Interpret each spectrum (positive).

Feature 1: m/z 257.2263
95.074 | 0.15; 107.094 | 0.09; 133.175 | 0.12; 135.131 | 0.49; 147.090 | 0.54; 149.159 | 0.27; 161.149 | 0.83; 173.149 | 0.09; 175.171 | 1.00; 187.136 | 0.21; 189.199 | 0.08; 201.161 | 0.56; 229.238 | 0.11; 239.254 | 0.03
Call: The ion is C19H29+. This scan alone may not settle the call. Some main peaks are unassigned, so the spectrum may be mixed. Elutes at 1760 s.

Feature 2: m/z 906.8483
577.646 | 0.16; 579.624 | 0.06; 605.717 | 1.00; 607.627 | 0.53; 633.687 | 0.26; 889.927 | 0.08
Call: Ion formula probably C57H112NO6+. This scan alone may not settle the call. Elutes at 1765 s.

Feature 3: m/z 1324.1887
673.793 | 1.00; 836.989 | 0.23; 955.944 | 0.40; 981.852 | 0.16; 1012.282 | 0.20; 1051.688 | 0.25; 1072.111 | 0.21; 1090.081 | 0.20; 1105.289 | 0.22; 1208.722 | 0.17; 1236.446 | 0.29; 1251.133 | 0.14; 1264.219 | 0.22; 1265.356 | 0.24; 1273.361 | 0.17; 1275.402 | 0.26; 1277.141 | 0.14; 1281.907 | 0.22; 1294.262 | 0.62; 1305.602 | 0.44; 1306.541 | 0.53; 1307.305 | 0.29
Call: Ion formula probably C90H156NaO4+. Another ion of the same compound would help confirm this. Elutes at 1759 s.

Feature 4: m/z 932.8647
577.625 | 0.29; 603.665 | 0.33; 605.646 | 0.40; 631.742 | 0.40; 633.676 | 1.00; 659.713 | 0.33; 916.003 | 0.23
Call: Ion formula probably C59H114NO6+. Elutes at 1764 s.

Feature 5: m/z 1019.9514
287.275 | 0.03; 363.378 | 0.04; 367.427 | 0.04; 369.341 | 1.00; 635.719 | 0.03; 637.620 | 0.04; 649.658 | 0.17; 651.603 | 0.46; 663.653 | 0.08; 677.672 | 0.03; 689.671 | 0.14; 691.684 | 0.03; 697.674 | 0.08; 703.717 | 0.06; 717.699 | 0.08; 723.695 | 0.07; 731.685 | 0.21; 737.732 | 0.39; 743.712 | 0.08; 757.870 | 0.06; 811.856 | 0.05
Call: Ion formula probably C72H123O2+. This scan alone may not settle the call. Some main peaks are unassigned, so the spectrum may be mixed. Elutes at 1757 s.

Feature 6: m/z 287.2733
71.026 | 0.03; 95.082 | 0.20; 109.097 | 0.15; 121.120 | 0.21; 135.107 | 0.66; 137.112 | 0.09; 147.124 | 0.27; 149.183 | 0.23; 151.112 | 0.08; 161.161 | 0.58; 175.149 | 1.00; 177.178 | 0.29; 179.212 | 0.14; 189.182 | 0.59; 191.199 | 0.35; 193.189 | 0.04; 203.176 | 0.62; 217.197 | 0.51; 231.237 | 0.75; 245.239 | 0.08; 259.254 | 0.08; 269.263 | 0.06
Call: The ion is C21H35+. This scan alone may not settle the call. Elutes at 1761 s.

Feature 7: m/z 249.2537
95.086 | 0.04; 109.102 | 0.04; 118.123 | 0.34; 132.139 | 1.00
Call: Fragments with one fitting formula: 132.139 C7H18NO+, 118.123 C6H16NO+. Elutes at 1751 s.

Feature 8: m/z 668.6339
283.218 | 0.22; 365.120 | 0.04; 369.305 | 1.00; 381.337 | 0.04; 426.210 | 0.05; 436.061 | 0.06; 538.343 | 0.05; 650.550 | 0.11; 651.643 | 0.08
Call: The ion is C45H82NO2+. This scan alone may not settle the call. Elutes at 1763 s.

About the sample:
Species: Homo sapiens
MS platform: LTQ Velos ETD
Material: blood plasma
Method: LC-MS/MS lipidomics positive mode
Clinical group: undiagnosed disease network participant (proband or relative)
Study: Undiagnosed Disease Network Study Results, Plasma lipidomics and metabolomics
